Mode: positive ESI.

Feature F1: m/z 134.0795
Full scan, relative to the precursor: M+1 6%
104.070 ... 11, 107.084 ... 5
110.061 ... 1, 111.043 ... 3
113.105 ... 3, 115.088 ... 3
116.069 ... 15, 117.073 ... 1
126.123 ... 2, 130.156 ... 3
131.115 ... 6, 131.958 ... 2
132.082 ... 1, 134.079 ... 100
Losses from the precursor: H2O to 116.069, CH2O to 104.070. By mass alone: 116.069 C5H10NO2+, 104.070 C4H10NO2+. Formula: undetermined. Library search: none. RT 385 s. Collision energy 8.

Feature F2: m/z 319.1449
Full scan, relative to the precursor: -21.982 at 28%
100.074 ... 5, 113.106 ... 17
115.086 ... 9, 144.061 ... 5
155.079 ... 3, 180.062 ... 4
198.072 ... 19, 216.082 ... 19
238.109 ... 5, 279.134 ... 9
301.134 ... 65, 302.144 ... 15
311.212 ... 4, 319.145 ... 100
Losses from the precursor: H2O to 301.134. Tentative formulas, best first: C17H23N2O2S+, score 0.74; C11H24N2NaO7+, score 0.10. Top candidate: [M+H]+ of C17H22N2O2S. Under C17H23N2O2S+: peaks explained: 301.134 C17H21N2OS+, 216.082 C13H14NS+, 115.086 C5H11N2O+, 113.106 C6H13N2+, 100.074 C5H10NO+. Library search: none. RT 394 s. Collision energy 23.

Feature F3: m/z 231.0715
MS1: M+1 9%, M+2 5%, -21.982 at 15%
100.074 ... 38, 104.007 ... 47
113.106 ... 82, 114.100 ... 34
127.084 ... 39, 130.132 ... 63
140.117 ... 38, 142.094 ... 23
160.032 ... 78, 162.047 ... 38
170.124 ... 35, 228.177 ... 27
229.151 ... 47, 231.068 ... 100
Formula: undetermined. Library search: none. RT 395 s. Collision energy 16.

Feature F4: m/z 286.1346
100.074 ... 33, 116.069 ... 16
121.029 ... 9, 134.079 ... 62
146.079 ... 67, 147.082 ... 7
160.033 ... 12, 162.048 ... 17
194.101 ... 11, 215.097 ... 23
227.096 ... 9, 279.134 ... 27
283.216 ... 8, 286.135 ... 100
By mass alone: 146.079 C6H12NO3+, 134.079 C5H12NO3+, 116.069 C5H10NO2+. Formula: undetermined. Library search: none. RT 399 s. Collision energy 20.

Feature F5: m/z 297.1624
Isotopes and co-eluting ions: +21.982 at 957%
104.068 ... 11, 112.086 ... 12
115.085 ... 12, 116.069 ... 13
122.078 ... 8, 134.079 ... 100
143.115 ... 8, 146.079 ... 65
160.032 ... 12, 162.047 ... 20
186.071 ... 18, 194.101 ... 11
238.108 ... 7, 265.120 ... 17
By mass alone: 146.079 C6H12NO3+, 134.079 C5H12NO3+, 116.069 C5H10NO2+, 115.085 C5H11N2O+. Tentative formulas, best first: C11H25N2O7+, score 0.11. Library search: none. RT 400 s. Collision energy 21.

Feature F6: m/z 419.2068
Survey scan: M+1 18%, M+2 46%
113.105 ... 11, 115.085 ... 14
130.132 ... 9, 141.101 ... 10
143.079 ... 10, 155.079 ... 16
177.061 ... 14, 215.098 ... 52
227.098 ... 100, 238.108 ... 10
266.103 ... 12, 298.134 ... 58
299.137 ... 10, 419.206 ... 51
By mass alone: 130.132 C6H16N3+, 113.105 C6H13N2+. Formula: undetermined. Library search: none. RT 404 s. Collision energy 31.

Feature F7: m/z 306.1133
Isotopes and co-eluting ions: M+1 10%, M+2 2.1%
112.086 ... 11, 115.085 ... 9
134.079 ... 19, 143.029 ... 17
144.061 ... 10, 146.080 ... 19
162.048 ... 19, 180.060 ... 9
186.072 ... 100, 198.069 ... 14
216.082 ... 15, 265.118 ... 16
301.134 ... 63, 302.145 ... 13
Tentative composition C10H21NNaO8+. Class: Organooxygen compounds. (p = 0.87). RT 406 s. Collision energy 22.
Peak formulas, by exact mass: 134.079 C5H12NO3+; 146.080 C6H12NO3+; 186.072 C6H13NNaO4+; 216.082 C7H15NNaO5+ (C3H6O3 lost)

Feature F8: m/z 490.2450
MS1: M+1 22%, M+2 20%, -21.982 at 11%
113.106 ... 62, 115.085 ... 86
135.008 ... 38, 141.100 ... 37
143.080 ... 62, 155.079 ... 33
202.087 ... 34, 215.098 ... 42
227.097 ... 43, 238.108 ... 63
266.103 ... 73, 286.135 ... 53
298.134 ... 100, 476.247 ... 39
By mass alone: 143.080 C6H11N2O2+, 115.085 C5H11N2O+, 113.106 C6H13N2+. Formula: undetermined. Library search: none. RT 407 s. Collision energy 37.

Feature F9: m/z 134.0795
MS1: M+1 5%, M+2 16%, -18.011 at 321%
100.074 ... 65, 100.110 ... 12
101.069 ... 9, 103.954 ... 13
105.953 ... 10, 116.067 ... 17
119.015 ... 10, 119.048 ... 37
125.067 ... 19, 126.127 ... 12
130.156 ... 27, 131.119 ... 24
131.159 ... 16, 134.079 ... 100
Tentative composition C5H12NO3+. This ion alone may not settle the call. Much of the strong signal is not assigned to this ion. RT 408 s. Collision energy 8.

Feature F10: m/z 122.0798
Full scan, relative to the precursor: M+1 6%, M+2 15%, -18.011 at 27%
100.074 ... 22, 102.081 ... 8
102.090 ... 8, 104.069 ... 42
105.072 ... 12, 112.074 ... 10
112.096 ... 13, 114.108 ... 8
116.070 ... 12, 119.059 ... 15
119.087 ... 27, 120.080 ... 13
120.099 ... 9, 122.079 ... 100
Losses from the precursor: H2O to 104.069. By mass alone: 104.069 C4H10NO2+. Formula: undetermined. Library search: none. RT 411 s. Collision energy 7.3.

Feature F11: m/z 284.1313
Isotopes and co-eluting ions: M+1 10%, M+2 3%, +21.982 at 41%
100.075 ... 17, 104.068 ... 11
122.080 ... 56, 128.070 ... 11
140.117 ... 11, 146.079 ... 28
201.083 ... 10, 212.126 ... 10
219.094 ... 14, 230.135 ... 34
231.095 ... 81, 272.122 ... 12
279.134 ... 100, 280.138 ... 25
Losses from the precursor: C6H10O5 to 122.080, C6H12O6 to 104.068. By mass alone: 128.070 C6H10NO2+, 122.080 C4H12NO3+. Formula: undetermined. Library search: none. RT 417 s. Collision energy 20.

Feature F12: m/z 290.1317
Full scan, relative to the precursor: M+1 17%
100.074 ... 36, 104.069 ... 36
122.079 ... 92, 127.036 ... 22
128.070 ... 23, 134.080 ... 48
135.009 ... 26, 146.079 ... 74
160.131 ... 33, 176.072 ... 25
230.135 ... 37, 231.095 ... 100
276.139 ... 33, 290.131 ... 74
By mass alone: 146.079 C6H12NO3+, 134.080 C5H12NO3+, 104.069 C4H10NO2+. Formula: undetermined. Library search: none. RT 418 s. Collision energy 21.

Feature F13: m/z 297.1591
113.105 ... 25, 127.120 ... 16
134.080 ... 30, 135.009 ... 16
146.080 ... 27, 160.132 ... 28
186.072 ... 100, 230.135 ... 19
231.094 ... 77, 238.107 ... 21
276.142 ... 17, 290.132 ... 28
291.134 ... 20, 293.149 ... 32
By mass alone: 146.080 C6H12NO3+, 134.080 C5H12NO3+. Formula: undetermined. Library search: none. RT 419 s. Collision energy 21.

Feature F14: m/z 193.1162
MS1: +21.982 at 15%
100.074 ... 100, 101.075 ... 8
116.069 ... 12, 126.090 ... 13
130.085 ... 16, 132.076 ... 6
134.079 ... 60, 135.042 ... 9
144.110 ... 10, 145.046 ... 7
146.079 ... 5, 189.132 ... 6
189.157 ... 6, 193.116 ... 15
Tentative composition C7H17N2O4+. This ion alone may not settle the call. (p = 0.79). RT 422 s. Collision energy 13.
Peak formulas, by exact mass: 100.074 C5H10NO+ (C2H7NO3 lost); 116.069 C5H10NO2+ (C2H7NO2 lost); 130.085 C6H12NO2+ (CH5NO2 lost); 134.079 C5H12NO3+ (C2H5NO lost); 146.079 C6H12NO3+ (CH5NO lost); 193.116 C7H17N2O4+ (precursor)

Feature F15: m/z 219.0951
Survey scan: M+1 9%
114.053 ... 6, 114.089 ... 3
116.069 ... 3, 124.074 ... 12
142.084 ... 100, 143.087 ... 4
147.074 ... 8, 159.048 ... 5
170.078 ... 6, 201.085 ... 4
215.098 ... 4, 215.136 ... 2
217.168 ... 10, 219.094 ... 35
By mass alone: 147.074 C5H11N2O3+, 114.053 C5H8NO2+. Formula: undetermined. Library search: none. RT 422 s. Collision energy 15.

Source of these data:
Sample origin: Homo sapiens
Mass spectrometer: Agilent 6550 QTOF
This injection: material: follicular fluid; method: HILIC positive mode; fertility status: Control; sample source: Follicular fluid
Study: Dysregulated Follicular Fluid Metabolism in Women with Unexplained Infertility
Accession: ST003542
